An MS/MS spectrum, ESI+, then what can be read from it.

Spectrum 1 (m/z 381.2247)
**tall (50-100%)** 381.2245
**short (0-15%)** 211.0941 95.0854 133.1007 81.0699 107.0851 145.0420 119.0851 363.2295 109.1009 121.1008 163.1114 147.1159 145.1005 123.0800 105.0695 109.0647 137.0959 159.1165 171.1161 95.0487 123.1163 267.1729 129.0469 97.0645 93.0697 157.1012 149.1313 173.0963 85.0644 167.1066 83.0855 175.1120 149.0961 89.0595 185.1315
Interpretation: Ranked ion formulas (unconfirmed): C19H34NaO6+ (76% of fragment height). Small ions: 167.1066 C10H15O2+, 163.1114 C11H15O+, 159.1165 C12H15+, 157.1012 C12H13+, 149.0961 C10H13O+, 137.0959 C9H13O+, 133.1007 C10H13+, 123.1163 C9H15+, 123.0800 C8H11O+, 121.1008 C9H13+, 119.0851 C9H11+, 109.1009 C8H13+, 109.0647 C7H9O+, 107.0851 C8H11+, 105.0695 C8H9+, 97.0645 C6H9O+, 95.0854 C7H11+, 95.0487 C6H7O+, 93.0697 C7H9+, 89.0595 C4H9O2+, 85.0644 C5H9O+, 83.0855 C6H11+, 81.0699 C6H9+. Elutes at 645 s.

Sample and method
Source given for the study: environmental samples
Mass spectrometer: Q Exactive
Study design: Ocean dissolved organic matter (DOM) from a coastal pier was extracted on PPL sorbent at different sample pH values to optimize extraction. Duplicate extractions at pH 3 to 6 are compared, with blanks included.
Preparation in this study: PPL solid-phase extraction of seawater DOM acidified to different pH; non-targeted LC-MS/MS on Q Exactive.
Treatment: sample pH 3 before extraction
Setting: coastal pier, seawater
Extract: PPL solid-phase extraction at pH 3
Material: seawater dissolved organic matter
Data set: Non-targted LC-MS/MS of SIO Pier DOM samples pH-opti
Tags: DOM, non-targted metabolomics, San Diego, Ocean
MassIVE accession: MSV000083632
